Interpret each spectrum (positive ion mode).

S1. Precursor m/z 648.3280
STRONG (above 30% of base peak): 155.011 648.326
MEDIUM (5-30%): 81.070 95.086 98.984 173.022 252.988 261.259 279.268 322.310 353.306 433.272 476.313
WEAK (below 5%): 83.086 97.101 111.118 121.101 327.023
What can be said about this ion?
By mass alone: 97.101 C7H13+, 95.086 C7H11+, 83.086 C6H11+, 81.070 C6H9+. RT 12.0 min.

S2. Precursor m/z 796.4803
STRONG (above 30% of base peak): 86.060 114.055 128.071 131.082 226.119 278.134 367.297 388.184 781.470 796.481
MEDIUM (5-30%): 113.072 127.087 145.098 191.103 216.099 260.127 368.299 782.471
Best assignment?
By mass alone: 114.055 C5H8NO2+, 113.072 C5H9N2O+, 86.060 C4H8NO+. RT 11.9 min.

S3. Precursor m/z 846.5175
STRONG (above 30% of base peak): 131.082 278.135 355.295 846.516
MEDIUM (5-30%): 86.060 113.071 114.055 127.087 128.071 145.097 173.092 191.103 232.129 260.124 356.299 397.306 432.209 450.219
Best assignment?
Ion C39H72N7O13+, likely [M+H]+ of C39H71N7O13; structure open. Likely class: Carboxylic acids and derivatives. RT 11.8 min.
Structure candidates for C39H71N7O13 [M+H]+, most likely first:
CCCCCCCCCCCCCCC(=O)NC(CCCN(O)C(C)=O)C(=O)NC(CCCN(O)C(C)=O)C(=O)NC(CO)C(=O)NC(CCCN(O)C(C)=O)C(=O)O (in silico), p=0.11
CC(=O)N(O)CCCC(NC(=O)C(CO)NC(=O)C(CCCN(O)C(C)=O)NC(=O)C(CCCN(O)C(C)=O)NC(=O)CCCCCCCCCCCC(C)C)C(=O)O (in silico), p=0.06
CCC(C)CCCCCCCCCCC(=O)NC(CCCN(O)C(C)=O)C(=O)NC(CCCN(O)C(C)=O)C(=O)NC(CO)C(=O)NC(CCCN(O)C(C)=O)C(=O)O (in silico), p=0.03
something else, p=0.80
Peak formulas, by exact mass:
m/z 846.516 C39H72N7O13+ precursor
m/z 355.295 C20H39N2O3+
m/z 173.092 C7H13N2O3+
m/z 145.097 C6H13N2O2+
m/z 131.082 C5H11N2O2+
m/z 128.071 C6H10NO2+
m/z 127.087 C6H11N2O+
m/z 114.055 C5H8NO2+
m/z 113.071 C5H9N2O+
m/z 86.060 C4H8NO+

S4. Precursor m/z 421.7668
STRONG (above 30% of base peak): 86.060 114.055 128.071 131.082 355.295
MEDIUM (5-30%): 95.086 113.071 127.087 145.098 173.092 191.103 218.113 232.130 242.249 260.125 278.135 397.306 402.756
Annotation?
By mass alone: 114.055 C5H8NO2+, 113.071 C5H9N2O+, 95.086 C7H11+, 86.060 C4H8NO+. RT 11.7 min.

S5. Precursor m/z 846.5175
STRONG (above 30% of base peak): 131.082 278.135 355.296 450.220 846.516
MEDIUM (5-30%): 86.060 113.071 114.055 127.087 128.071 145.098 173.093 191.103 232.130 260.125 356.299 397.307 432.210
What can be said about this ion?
Ion C39H72N7O13+, likely [M+H]+ of C39H71N7O13; structure open. Likely class: Carboxylic acids and derivatives. RT 11.8 min.
Structure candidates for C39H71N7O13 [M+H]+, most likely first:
CCCCCCCCCCCCCCC(=O)NC(CCCN(O)C(C)=O)C(=O)NC(CCCN(O)C(C)=O)C(=O)NC(CO)C(=O)NC(CCCN(O)C(C)=O)C(=O)O (in silico), p=0.11
CC(=O)N(O)CCCC(NC(=O)C(CO)NC(=O)C(CCCN(O)C(C)=O)NC(=O)C(CCCN(O)C(C)=O)NC(=O)CCCCCCCCCCCC(C)C)C(=O)O (in silico), p=0.06
CCC(C)CCCCCCCCCCC(=O)NC(CCCN(O)C(C)=O)C(=O)NC(CCCN(O)C(C)=O)C(=O)NC(CO)C(=O)NC(CCCN(O)C(C)=O)C(=O)O (in silico), p=0.03
something else, p=0.80
Peak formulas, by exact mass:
m/z 846.516 C39H72N7O13+ precursor
m/z 355.296 C20H39N2O3+
m/z 173.093 C7H13N2O3+
m/z 145.098 C6H13N2O2+
m/z 131.082 C5H11N2O2+
m/z 128.071 C6H10NO2+
m/z 127.087 C6H11N2O+
m/z 114.055 C5H8NO2+
m/z 113.071 C5H9N2O+
m/z 86.060 C4H8NO+

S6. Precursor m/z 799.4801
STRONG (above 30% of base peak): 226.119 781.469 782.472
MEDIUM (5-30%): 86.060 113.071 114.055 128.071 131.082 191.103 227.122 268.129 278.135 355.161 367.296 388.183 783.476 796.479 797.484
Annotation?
Precursor loses H2O to 781.469. By mass alone: 114.055 C5H8NO2+, 113.071 C5H9N2O+, 86.060 C4H8NO+. RT 11.9 min.

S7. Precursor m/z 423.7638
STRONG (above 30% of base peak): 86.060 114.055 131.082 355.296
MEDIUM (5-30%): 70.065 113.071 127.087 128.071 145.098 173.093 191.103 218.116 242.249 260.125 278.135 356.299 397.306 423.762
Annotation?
By mass alone: 127.087 C6H11N2O+, 114.055 C5H8NO2+, 113.071 C5H9N2O+, 86.060 C4H8NO+, 70.065 C4H8N+. RT 11.9 min.

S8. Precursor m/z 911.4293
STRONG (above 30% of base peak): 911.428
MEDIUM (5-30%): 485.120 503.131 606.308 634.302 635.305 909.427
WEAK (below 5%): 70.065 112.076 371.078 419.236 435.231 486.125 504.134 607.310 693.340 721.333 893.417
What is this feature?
Precursor loses H2O to 893.417. By mass alone: 112.076 C6H10NO+, 70.065 C4H8N+. RT 11.9 min.

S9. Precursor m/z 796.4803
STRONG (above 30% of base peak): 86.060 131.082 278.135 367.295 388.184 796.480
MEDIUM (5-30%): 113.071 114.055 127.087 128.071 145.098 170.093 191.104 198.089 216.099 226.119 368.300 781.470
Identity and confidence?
By mass alone: 114.055 C5H8NO2+, 113.071 C5H9N2O+, 86.060 C4H8NO+. RT 11.9 min.

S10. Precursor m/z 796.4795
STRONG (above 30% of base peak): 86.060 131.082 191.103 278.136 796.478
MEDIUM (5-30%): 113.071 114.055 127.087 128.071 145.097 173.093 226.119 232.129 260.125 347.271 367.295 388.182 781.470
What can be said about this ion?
By mass alone: 128.071 C6H10NO2+, 127.087 C6H11N2O+, 114.055 C5H8NO2+, 113.071 C5H9N2O+, 86.060 C4H8NO+. RT 12.0 min.

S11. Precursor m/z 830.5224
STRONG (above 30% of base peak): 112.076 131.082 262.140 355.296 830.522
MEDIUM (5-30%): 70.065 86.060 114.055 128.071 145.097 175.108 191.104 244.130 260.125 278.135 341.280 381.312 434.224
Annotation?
Tentative composition C39H72N7O12+. RT 11.7 min.
Peak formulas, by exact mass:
m/z 830.522 C39H72N7O12+ precursor
m/z 381.312 C22H41N2O3+
m/z 355.296 C20H39N2O3+
m/z 341.280 C19H37N2O3+
m/z 175.108 C7H15N2O3+
m/z 145.097 C6H13N2O2+
m/z 131.082 C5H11N2O2+
m/z 128.071 C6H10NO2+
m/z 114.055 C5H8NO2+
m/z 112.076 C6H10NO+
m/z 86.060 C4H8NO+
m/z 70.065 C4H8N+

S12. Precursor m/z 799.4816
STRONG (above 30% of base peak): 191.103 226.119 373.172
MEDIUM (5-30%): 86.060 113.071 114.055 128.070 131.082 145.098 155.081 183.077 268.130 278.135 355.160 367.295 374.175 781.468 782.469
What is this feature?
Precursor loses H2O to 781.468. By mass alone: 114.055 C5H8NO2+, 113.071 C5H9N2O+, 86.060 C4H8NO+. RT 11.6 min.

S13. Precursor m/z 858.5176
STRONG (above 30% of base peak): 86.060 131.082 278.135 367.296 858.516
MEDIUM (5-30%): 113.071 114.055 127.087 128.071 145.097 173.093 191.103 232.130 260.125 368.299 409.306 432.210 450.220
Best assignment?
Ion C40H72N7O13+, likely [M+H]+ of C40H71N7O13; structure open. Likely class: Carboxylic acids and derivatives. RT 11.8 min.
Structure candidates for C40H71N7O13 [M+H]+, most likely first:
CCCCCCC=CCCCCCCCC(=O)NC(CCCN(O)C(C)=O)C(=O)NC(CCCN(O)C(C)=O)C(=O)NC(CO)C(=O)NC(CCCN(O)C(C)=O)C(=O)O (in silico), p=0.21
something else, p=0.79
Peak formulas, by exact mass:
m/z 858.516 C40H72N7O13+ precursor
m/z 367.296 C21H39N2O3+
m/z 173.093 C7H13N2O3+
m/z 145.097 C6H13N2O2+
m/z 131.082 C5H11N2O2+
m/z 128.071 C6H10NO2+
m/z 127.087 C6H11N2O+
m/z 114.055 C5H8NO2+
m/z 113.071 C5H9N2O+
m/z 86.060 C4H8NO+

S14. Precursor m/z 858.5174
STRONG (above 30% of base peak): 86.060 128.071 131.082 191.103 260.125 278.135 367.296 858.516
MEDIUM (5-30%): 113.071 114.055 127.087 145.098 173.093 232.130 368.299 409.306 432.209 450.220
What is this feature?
Ion C40H72N7O13+, likely [M+H]+ of C40H71N7O13; structure open. Likely class: Carboxylic acids and derivatives. RT 11.7 min.
Structure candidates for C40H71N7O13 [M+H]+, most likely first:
CCCCCCC=CCCCCCCCC(=O)NC(CCCN(O)C(C)=O)C(=O)NC(CCCN(O)C(C)=O)C(=O)NC(CO)C(=O)NC(CCCN(O)C(C)=O)C(=O)O (in silico), p=0.21
something else, p=0.79
Peak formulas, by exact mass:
m/z 858.516 C40H72N7O13+ precursor
m/z 367.296 C21H39N2O3+
m/z 173.093 C7H13N2O3+
m/z 145.098 C6H13N2O2+
m/z 131.082 C5H11N2O2+
m/z 128.071 C6H10NO2+
m/z 127.087 C6H11N2O+
m/z 114.055 C5H8NO2+
m/z 113.071 C5H9N2O+
m/z 86.060 C4H8NO+

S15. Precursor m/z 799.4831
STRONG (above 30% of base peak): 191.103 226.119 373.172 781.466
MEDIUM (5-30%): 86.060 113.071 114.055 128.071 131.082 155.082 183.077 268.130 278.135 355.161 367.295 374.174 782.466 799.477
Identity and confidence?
By mass alone: 114.055 C5H8NO2+, 113.071 C5H9N2O+, 86.060 C4H8NO+. RT 11.6 min.

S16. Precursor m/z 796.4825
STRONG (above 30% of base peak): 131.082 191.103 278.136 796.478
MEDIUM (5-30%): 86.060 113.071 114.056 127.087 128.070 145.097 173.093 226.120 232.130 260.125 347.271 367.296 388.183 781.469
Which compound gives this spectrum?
By mass alone: 114.056 C5H8NO2+, 113.071 C5H9N2O+, 86.060 C4H8NO+. RT 12.0 min.

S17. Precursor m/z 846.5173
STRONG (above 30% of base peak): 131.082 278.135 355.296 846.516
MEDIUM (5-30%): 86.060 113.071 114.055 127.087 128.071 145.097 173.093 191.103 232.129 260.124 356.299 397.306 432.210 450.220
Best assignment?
Ion C39H72N7O13+, likely [M+H]+ of C39H71N7O13; structure open. Likely class: Carboxylic acids and derivatives. RT 11.8 min.
Structure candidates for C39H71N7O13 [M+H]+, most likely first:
CCCCCCCCCCCCCCC(=O)NC(CCCN(O)C(C)=O)C(=O)NC(CCCN(O)C(C)=O)C(=O)NC(CO)C(=O)NC(CCCN(O)C(C)=O)C(=O)O (in silico), p=0.11
CC(=O)N(O)CCCC(NC(=O)C(CO)NC(=O)C(CCCN(O)C(C)=O)NC(=O)C(CCCN(O)C(C)=O)NC(=O)CCCCCCCCCCCC(C)C)C(=O)O (in silico), p=0.06
CCC(C)CCCCCCCCCCC(=O)NC(CCCN(O)C(C)=O)C(=O)NC(CCCN(O)C(C)=O)C(=O)NC(CO)C(=O)NC(CCCN(O)C(C)=O)C(=O)O (in silico), p=0.03
something else, p=0.80
Peak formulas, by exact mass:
m/z 846.516 C39H72N7O13+ precursor
m/z 355.296 C20H39N2O3+
m/z 173.093 C7H13N2O3+
m/z 145.097 C6H13N2O2+
m/z 131.082 C5H11N2O2+
m/z 128.071 C6H10NO2+
m/z 127.087 C6H11N2O+
m/z 114.055 C5H8NO2+
m/z 113.071 C5H9N2O+
m/z 86.060 C4H8NO+

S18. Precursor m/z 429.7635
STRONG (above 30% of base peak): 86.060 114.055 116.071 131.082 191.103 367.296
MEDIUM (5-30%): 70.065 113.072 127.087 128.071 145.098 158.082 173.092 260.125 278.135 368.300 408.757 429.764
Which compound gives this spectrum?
By mass alone: 158.082 C7H12NO3+, 128.071 C6H10NO2+, 116.071 C5H10NO2+, 114.055 C5H8NO2+, 113.072 C5H9N2O+, 86.060 C4H8NO+, 70.065 C4H8N+. RT 11.8 min.

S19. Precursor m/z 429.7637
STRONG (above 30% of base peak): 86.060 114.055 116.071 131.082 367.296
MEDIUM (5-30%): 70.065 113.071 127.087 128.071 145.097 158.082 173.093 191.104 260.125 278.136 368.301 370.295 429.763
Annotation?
By mass alone: 158.082 C7H12NO3+, 127.087 C6H11N2O+, 116.071 C5H10NO2+, 114.055 C5H8NO2+, 113.071 C5H9N2O+, 86.060 C4H8NO+, 70.065 C4H8N+. RT 11.8 min.

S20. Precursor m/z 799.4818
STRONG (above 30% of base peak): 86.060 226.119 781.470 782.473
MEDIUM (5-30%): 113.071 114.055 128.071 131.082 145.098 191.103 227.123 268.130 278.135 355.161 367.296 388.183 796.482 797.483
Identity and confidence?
Precursor loses H2O to 781.470. By mass alone: 128.071 C6H10NO2+, 114.055 C5H8NO2+, 113.071 C5H9N2O+, 86.060 C4H8NO+. RT 11.9 min.

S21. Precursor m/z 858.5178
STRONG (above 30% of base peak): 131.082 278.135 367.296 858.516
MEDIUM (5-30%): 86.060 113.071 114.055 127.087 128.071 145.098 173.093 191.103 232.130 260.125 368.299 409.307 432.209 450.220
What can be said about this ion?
Ion C40H72N7O13+, likely [M+H]+ of C40H71N7O13; structure open. Likely class: Carboxylic acids and derivatives. RT 11.8 min.
Structure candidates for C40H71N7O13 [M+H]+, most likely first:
CCCCCCC=CCCCCCCCC(=O)NC(CCCN(O)C(C)=O)C(=O)NC(CCCN(O)C(C)=O)C(=O)NC(CO)C(=O)NC(CCCN(O)C(C)=O)C(=O)O (in silico), p=0.21
something else, p=0.79
Peak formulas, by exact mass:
m/z 858.516 C40H72N7O13+ precursor
m/z 367.296 C21H39N2O3+
m/z 173.093 C7H13N2O3+
m/z 145.098 C6H13N2O2+
m/z 131.082 C5H11N2O2+
m/z 128.071 C6H10NO2+
m/z 127.087 C6H11N2O+
m/z 114.055 C5H8NO2+
m/z 113.071 C5H9N2O+
m/z 86.060 C4H8NO+

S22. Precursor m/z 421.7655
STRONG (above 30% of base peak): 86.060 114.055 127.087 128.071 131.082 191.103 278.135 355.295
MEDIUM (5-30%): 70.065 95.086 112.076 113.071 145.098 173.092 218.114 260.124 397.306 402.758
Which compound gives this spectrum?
By mass alone: 114.055 C5H8NO2+, 113.071 C5H9N2O+, 95.086 C7H11+, 86.060 C4H8NO+, 70.065 C4H8N+. RT 11.6 min.

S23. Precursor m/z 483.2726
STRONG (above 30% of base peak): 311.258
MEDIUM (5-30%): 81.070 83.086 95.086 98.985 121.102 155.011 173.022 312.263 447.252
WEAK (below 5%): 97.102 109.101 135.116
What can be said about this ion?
Ion C22H44O9P+, likely [M+H]+ of C22H43O9P; structure open. Likely class: Glycerophospholipids. RT 11.8 min.
Peak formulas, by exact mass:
m/z 447.252 C22H40O7P+ loss of 2 H2O
m/z 311.258 C19H35O3+ loss of C3H9O6P
m/z 155.011 C3H8O5P+
m/z 135.116 C10H15+
m/z 121.102 C9H13+
m/z 109.101 C8H13+
m/z 98.985 H4O4P+
m/z 97.102 C7H13+
m/z 95.086 C7H11+
m/z 83.086 C6H11+
m/z 81.070 C6H9+

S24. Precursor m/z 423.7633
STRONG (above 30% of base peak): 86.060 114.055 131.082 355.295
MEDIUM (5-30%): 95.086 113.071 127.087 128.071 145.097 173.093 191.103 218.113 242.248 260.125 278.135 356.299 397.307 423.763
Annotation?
By mass alone: 114.055 C5H8NO2+, 113.071 C5H9N2O+, 95.086 C7H11+, 86.060 C4H8NO+. RT 11.8 min.

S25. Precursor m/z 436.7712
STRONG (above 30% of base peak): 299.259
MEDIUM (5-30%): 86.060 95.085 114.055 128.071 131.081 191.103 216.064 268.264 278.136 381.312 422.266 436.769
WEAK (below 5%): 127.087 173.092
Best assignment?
By mass alone: 131.081 C5H11N2O2+, 128.071 C6H10NO2+, 114.055 C5H8NO2+, 95.085 C7H11+, 86.060 C4H8NO+. RT 12.0 min.

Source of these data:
Sample origin: Vibrio coralliilyticus
Acquired on: impact II
Preparation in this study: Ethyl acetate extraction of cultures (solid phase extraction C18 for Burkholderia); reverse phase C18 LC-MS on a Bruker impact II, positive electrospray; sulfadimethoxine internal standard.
Extract: fresh (wet) material
Material: bacterial culture from coral isolate
